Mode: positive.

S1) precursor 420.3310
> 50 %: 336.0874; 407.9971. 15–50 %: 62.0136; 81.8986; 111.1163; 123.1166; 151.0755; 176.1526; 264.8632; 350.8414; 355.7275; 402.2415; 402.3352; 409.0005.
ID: Ion formula C22H46NO6+; adduct and structure open. This scan alone may not settle the call. RT = 634 s

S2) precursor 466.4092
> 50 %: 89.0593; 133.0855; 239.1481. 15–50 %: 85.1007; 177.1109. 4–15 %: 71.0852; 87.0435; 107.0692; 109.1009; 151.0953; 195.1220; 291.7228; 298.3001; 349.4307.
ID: [M+NH4]+ of C25H52O6; a weak lead is CCCCCCCCCCCCCCCOCCOCCOCCOCCOCCO or something close to it. RT = 670 s.
Assigned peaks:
- 239.1481 C10H23O6+
- 195.1220 C8H19O5+
- 151.0953 C6H15O4+
- 109.1009 C8H13+
- 107.0692 C4H11O3+
- 87.0435 C4H7O2+
- 85.1007 C6H13+
- 71.0852 C5H11+
Possible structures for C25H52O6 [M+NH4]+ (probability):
- CCCCCCCCCCCCCCCOCCOCCOCCOCCOCCO: 50%
- something else: 50%

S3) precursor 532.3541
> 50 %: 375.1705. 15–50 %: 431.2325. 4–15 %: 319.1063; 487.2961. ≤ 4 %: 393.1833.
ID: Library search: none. Tentative formulas, best first: C31H51NO4P+, score 0.63. The first would be C31H50NO4P as [M+H]+. If C31H51NO4P+: assigned ions: 487.2961 C29H44O4P+, 431.2325 C25H36O4P+, 375.1705 C21H28O4P+. Mass differences fit C2H7N to 487.2961. RT = 711 s

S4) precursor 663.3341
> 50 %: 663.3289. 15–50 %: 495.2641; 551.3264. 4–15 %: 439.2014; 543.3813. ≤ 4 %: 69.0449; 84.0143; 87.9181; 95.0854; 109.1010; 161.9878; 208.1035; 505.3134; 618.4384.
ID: Best ion formula, uncertain: C31H47N6O10+. The call may need more than this one scan. RT = 654 s.
Assigned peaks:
- 663.3289 C31H47N6O10+ (precursor)
- 495.2641 C20H39N4O10+
- 208.1035 C5H14N5O4+
- 109.1010 C8H13+
- 95.0854 C7H11+
- 69.0449 C3H5N2+
Possible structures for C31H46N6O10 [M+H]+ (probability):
- CC(NC(=O)C1CCCN1C(=O)C(NC(=O)C(Cc1ccccc1)NC(=O)C(N)CCC(=O)O)C(C)O)C(=O)NC(C(=O)O)C(C)C (in silico): 12%
- something else: 88%

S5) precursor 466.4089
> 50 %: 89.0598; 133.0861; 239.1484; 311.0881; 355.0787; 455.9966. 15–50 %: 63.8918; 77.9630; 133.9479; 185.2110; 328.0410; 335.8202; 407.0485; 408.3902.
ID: Ion formula C25H56NO6+; adduct and structure open. This scan alone may not settle the call. RT = 621 s

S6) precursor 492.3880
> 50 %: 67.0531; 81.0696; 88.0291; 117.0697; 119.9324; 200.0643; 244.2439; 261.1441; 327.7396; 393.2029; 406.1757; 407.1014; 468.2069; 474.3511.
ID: Best ion formula, uncertain: C26H54NO7+. This ion alone may not settle the call. RT = 631 s

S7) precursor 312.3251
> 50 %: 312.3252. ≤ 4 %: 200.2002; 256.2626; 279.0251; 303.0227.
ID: C20H42NO+; most likely C20H41NO as [M+H]+. No structure assigned. RT = 663 s.
Assigned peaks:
- 312.3252 C20H42NO+ (precursor)
- 256.2626 C16H34NO+ loss of C4H8
- 200.2002 C12H26NO+

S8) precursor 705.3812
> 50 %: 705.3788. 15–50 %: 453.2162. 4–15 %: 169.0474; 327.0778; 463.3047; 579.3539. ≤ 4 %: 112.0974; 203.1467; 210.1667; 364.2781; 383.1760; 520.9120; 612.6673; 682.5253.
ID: Best ion formula, uncertain: C36H58NaO12+. This scan alone may not settle the call. RT = 708 s

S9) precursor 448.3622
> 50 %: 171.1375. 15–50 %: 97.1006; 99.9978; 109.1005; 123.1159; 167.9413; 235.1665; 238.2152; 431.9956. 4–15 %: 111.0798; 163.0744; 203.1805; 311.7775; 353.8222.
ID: Best ion formula, uncertain: C24H50NO6+. RT = 634 s.
Assigned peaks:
- 238.2152 C15H28NO+
- 171.1375 C10H19O2+
- 163.0744 C10H11O2+
- 123.1159 C9H15+
- 111.0798 C7H11O+
- 109.1005 C8H13+
- 97.1006 C7H13+

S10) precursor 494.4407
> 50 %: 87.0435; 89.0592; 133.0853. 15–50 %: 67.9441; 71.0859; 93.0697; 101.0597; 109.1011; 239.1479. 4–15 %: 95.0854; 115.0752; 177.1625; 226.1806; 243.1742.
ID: C27H60NO6+; most likely C27H56O6 as [M+NH4]+. No structure assigned. Class: Organooxygen compounds. This scan alone may not settle the call. RT = 655 s.
Assigned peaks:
- 239.1479 C10H23O6+
- 177.1625 C13H21+
- 115.0752 C6H11O2+
- 109.1011 C8H13+
- 101.0597 C5H9O2+
- 95.0854 C7H11+
- 93.0697 C7H9+
- 87.0435 C4H7O2+
- 71.0859 C5H11+

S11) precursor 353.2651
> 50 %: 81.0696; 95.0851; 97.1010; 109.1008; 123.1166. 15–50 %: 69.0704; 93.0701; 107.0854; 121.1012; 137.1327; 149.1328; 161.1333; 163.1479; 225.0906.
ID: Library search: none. No confident formula. Low-mass fragments fit 123.1166 C9H15+, 121.1012 C9H13+, 109.1008 C8H13+, 107.0854 C8H11+, 97.1010 C7H13+, 95.0851 C7H11+, 81.0696 C6H9+. RT = 633 s

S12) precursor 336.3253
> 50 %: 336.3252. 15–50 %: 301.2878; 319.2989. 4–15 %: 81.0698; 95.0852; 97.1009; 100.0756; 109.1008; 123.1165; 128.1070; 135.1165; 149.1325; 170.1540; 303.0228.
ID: Tentatively the lipid FA 22:2 amide (C22H41NO, [M+H]+). RT = 662 s.
Assigned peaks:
- 336.3252 C22H42NO+ (precursor)
- 319.2989 C22H39O+ loss of NH3
- 301.2878 C22H37+ loss of H2O + NH3
- 170.1540 C10H20NO+
- 149.1325 C11H17+
- 135.1165 C10H15+
- 128.1070 C7H14NO+
- 123.1165 C9H15+
- 109.1008 C8H13+
- 100.0756 C5H10NO+
- 97.1009 C7H13+
- 95.0852 C7H11+
- 81.0698 C6H9+

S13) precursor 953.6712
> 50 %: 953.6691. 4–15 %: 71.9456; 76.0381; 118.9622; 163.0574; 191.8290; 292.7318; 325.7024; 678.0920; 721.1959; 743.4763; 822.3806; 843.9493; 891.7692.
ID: Best ion formula, uncertain: C48H98NaO16+. This ion alone may not settle the call. RT = 686 s

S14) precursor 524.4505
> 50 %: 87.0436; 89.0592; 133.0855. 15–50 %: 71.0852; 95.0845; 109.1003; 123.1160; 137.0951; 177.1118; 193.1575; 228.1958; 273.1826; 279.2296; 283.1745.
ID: Best ion formula, uncertain: C28H62NO7+. RT = 641 s.
Assigned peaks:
- 283.1745 C12H27O7+
- 228.1958 C13H26NO2+
- 193.1575 C13H21O+
- 137.0951 C9H13O+
- 123.1160 C9H15+
- 109.1003 C8H13+
- 95.0845 C7H11+
- 87.0436 C4H7O2+
- 71.0852 C5H11+

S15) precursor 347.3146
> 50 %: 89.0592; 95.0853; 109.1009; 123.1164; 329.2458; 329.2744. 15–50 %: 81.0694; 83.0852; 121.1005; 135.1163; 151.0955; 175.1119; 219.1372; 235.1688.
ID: C20H43O4+; most likely C20H42O4 as [M+H]+. No structure assigned. RT = 643 s.
Assigned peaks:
- 151.0955 C6H15O4+
- 135.1163 C10H15+
- 123.1164 C9H15+
- 121.1005 C9H13+
- 109.1009 C8H13+
- 95.0853 C7H11+
- 83.0852 C6H11+
- 81.0694 C6H9+
Possible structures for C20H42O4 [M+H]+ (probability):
- 2-[2-(2-tetradecoxyethoxy)ethoxy]ethanol, CCCCCCCCCCCCCCOCCOCCOCCO: 19%
- something else: 81%

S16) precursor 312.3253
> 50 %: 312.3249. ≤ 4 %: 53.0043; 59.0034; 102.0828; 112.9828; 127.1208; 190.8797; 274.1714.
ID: Ion formula C20H42NO+; adduct and structure open. This scan alone may not settle the call. RT = 694 s

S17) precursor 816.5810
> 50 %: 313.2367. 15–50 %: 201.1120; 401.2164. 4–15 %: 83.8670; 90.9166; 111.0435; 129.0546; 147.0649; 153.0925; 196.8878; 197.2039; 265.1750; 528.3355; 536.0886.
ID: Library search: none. No confident formula. Low-mass fragments fit 147.0649 C6H11O4+, 129.0546 C6H9O3+, 111.0435 C6H7O2+. RT = 683 s

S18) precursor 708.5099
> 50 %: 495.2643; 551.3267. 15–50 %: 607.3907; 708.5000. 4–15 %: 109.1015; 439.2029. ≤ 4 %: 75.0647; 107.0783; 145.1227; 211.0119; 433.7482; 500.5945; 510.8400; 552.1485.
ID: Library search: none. Tentative formulas, best first: C44H71NO4P+, score 0.16. RT = 711 s

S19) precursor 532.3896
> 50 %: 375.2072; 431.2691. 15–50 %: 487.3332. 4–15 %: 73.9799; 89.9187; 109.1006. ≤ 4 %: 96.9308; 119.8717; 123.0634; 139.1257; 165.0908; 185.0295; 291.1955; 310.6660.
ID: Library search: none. Tentative formulas, best first: C32H55NO3P+, score 0.15. Low-mass fragments fit 109.1006 C8H13+. RT = 685 s

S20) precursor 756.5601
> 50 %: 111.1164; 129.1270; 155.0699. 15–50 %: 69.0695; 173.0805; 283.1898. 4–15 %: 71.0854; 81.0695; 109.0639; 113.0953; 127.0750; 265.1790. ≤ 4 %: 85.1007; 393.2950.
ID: Best ion formula, uncertain: C42H78NO10+. RT = 667 s.
Assigned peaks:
- 283.1898 C16H27O4+
- 265.1790 C16H25O3+
- 173.0805 C8H13O4+
- 155.0699 C8H11O3+
- 129.1270 C8H17O+
- 127.0750 C7H11O2+
- 113.0953 C7H13O+
- 111.1164 C8H15+
- 109.0639 C7H9O+
- 81.0695 C6H9+
- 71.0854 C5H11+
- 69.0695 C5H9+

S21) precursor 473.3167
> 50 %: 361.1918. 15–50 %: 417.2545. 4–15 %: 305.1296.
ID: Best ion formula, uncertain: C29H46O3P+. RT = 674 s.
Assigned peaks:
- 417.2545 C25H38O3P+ loss of C4H8
- 361.1918 C21H30O3P+
- 305.1296 C17H22O3P+
Possible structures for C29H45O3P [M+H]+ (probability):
- CC(C)(C)c1ccc(OP(C)(=O)Oc2ccc(C(C)(C)C)cc2C(C)(C)C)c(C(C)(C)C)c1: 30%
- bis(2,4-ditert-butylphenyl) methyl phosphite, COP(Oc1ccc(C(C)(C)C)cc1C(C)(C)C)Oc1ccc(C(C)(C)C)cc1C(C)(C)C: 11%
- Cc1cc(C(C)(C)C)c(OP(O)Oc2ccc(C(C)(C)C)cc2C(C)(C)C)c(C(C)(C)C)c1: 4%
- Cc1cc(C(C)(C)C)cc(C(C)(C)C)c1OP(O)Oc1ccc(C(C)(C)C)cc1C(C)(C)C: 3%
- something else: 52%

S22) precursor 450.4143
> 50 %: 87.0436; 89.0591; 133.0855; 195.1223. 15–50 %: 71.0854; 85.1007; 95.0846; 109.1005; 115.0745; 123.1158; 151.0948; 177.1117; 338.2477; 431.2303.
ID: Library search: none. No confident formula. Low-mass fragments fit 133.0855 C6H13O3+, 109.1005 C8H13+, 89.0591 C4H9O2+, 87.0436 C4H7O2+, 85.1007 C6H13+, 71.0854 C5H11+. Commonly read as 133.0855 (polyethylene glycol unit), 89.0591 (polyethylene glycol unit), though other structures fit. RT = 655 s

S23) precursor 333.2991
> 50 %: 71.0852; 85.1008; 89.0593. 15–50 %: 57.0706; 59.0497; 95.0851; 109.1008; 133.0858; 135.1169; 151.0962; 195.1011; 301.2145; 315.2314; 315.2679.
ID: C19H41O4+; most likely C19H40O4 as [M+H]+. No structure assigned. RT = 627 s.
Assigned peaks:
- 151.0962 C6H15O4+
- 135.1169 C10H15+
- 109.1008 C8H13+
- 95.0851 C7H11+
- 85.1008 C6H13+
- 71.0852 C5H11+
- 59.0497 C3H7O+
- 57.0706 C4H9+
Possible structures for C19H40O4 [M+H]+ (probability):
- 2-[2-(2-tridecoxyethoxy)ethoxy]ethanol, CCCCCCCCCCCCCOCCOCCOCCO: 39%
- 2-[2-(2-tridecan-5-yloxyethoxy)ethoxy]ethanol, CCCCCCCCC(CCCC)OCCOCCOCCO: 3%
- 2-[2-(2-tridecan-6-yloxyethoxy)ethoxy]ethanol, CCCCCCCC(CCCCC)OCCOCCOCCO: 3%
- something else: 55%

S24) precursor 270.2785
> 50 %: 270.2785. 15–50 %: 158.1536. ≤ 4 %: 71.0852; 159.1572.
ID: C17H36NO+; most likely C17H35NO as [M+H]+. No structure assigned. RT = 634 s.
Assigned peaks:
- 270.2785 C17H36NO+ (precursor)
- 158.1536 C9H20NO+
- 71.0852 C5H11+

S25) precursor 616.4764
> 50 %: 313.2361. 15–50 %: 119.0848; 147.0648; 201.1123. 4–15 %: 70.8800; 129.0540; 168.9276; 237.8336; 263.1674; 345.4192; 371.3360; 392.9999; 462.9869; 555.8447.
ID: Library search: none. No confident formula. Low-mass fragments fit 147.0648 C6H11O4+, 129.0540 C6H9O3+, 119.0848 C9H11+. RT = 677 s

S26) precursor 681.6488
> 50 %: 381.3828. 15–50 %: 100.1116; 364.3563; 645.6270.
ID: [M+H]+ of C42H84N2O4; a weak lead is CCCCCCC(O)CCCCCCCCCCC(=O)NCCCCCCNC(=O)CCCCCCCCCCC(O)CCCCCC or something close to it. Class: Fatty Acyls. RT = 681 s.
Assigned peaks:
- 645.6270 C42H81N2O2+ loss of 2 H2O
- 381.3828 C24H49N2O+
- 364.3563 C24H46NO+
- 100.1116 C6H14N+
Possible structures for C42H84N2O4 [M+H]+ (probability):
- CCCCCCC(O)CCCCCCCCCCC(=O)NCCCCCCNC(=O)CCCCCCCCCCC(O)CCCCCC: 59%
- something else: 41%

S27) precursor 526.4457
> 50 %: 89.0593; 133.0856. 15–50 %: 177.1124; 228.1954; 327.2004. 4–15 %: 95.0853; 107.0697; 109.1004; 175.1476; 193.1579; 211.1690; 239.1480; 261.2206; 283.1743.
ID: Best ion formula, uncertain: C31H60NO5+. The call may need more than this one scan. RT = 656 s.
Assigned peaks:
- 261.2206 C18H29O+
- 228.1954 C13H26NO2+
- 211.1690 C13H23O2+
- 193.1579 C13H21O+
- 175.1476 C13H19+
- 109.1004 C8H13+
- 107.0697 C4H11O3+
- 95.0853 C7H11+

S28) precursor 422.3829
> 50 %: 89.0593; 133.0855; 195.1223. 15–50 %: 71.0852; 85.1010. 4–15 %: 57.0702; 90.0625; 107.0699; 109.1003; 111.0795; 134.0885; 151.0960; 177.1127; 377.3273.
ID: C23H52NO5+; most likely C23H48O5 as [M+NH4]+. No structure assigned. This scan alone may not settle the call. RT = 625 s.
Assigned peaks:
- 195.1223 C8H19O5+
- 151.0960 C6H15O4+
- 111.0795 C7H11O+
- 109.1003 C8H13+
- 107.0699 C4H11O3+
- 85.1010 C6H13+
- 71.0852 C5H11+
- 57.0702 C4H9+
Possible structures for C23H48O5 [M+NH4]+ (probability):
- 2-[2-[2-(2-pentadecoxyethoxy)ethoxy]ethoxy]ethanol, CCCCCCCCCCCCCCCOCCOCCOCCOCCO: 39%
- something else: 61%

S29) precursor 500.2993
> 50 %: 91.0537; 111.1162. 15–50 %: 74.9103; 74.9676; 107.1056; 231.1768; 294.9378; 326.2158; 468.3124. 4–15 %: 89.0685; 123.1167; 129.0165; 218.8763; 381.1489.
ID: Ion formula C29H42NO6+; adduct and structure open. This scan alone may not settle the call. RT = 623 s

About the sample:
Source given for the study: environmental samples
Mass spectrometer: LTQ Orbitrap Elite
Preparation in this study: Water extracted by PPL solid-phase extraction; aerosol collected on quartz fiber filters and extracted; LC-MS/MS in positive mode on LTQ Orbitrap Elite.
Sample metadata: method: LC-MS/MS positive mode, LTQ Orbitrap Elite; material: aerosol; site: Imperial Beach; setting: coastal air; latitude and longitude as deposited: 32.58 N, 117.13 W
Data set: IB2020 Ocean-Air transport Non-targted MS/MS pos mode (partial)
